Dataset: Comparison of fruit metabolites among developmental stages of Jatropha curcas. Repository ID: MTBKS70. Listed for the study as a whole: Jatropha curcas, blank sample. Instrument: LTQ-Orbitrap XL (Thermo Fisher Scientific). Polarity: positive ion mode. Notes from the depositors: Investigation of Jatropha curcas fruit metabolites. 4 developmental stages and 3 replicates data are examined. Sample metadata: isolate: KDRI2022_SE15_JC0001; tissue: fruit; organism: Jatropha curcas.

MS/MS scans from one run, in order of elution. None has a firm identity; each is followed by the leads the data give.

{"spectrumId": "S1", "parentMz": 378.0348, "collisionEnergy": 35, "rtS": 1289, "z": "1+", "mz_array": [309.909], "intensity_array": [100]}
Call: Likely inorganic or metal-containing ion. This scan alone may not settle the call. (p = 0.78)

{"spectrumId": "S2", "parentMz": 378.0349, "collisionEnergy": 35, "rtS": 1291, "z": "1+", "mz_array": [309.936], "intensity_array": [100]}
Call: Likely inorganic or metal-containing ion. This scan alone may not settle the call. (p = 0.78)

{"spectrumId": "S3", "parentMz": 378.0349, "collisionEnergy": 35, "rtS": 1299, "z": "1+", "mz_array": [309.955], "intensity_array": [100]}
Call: Likely inorganic or metal-containing ion. This scan alone may not settle the call. (p = 0.78)

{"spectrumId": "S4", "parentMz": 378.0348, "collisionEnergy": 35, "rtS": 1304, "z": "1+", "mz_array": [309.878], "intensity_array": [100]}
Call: Likely inorganic or metal-containing ion. This scan alone may not settle the call. (p = 0.78)

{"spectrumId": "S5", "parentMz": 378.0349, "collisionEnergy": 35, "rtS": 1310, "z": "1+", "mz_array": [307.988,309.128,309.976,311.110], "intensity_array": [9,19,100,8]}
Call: Likely inorganic or metal-containing ion. This scan alone may not settle the call. (p = 0.78)

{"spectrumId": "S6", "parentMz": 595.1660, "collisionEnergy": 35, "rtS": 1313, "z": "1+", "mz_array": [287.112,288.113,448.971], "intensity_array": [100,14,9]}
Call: Ion formula probably C27H31O15+. This scan alone may not settle the call. (p = 0.71)

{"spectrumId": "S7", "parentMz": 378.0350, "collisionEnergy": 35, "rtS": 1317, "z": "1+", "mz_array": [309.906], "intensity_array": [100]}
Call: Likely inorganic or metal-containing ion. This scan alone may not settle the call. (p = 0.78)

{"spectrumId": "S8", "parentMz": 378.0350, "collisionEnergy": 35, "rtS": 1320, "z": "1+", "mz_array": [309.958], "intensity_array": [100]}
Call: Likely inorganic or metal-containing ion. This scan alone may not settle the call. (p = 0.78)

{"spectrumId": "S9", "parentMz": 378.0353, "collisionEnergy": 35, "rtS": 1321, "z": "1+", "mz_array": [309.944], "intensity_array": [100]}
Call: Likely inorganic or metal-containing ion. This scan alone may not settle the call. (p = 0.78)

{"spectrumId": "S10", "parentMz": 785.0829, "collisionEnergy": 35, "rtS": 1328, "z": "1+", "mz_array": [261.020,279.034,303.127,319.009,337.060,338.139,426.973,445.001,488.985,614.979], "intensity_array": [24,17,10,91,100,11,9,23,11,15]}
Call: Ion formula probably C34H25O22+. This scan alone may not settle the call. (p = 0.80)

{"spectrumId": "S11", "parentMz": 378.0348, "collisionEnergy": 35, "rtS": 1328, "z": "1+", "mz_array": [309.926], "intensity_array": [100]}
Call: Likely inorganic or metal-containing ion. This scan alone may not settle the call. (p = 0.78)

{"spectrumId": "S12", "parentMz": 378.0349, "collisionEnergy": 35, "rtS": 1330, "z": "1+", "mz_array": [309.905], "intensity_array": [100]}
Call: Likely inorganic or metal-containing ion. This scan alone may not settle the call. (p = 0.78)

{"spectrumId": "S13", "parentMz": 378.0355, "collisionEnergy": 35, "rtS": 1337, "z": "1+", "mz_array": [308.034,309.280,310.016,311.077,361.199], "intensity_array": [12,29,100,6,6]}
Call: Likely inorganic or metal-containing ion. This scan alone may not settle the call. (p = 0.78)

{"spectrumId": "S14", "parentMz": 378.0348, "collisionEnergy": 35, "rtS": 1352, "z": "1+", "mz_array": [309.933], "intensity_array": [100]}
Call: Likely inorganic or metal-containing ion. This scan alone may not settle the call. (p = 0.78)

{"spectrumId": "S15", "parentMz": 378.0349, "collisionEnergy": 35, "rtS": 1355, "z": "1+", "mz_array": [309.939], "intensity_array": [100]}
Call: Likely inorganic or metal-containing ion. This scan alone may not settle the call. (p = 0.78)
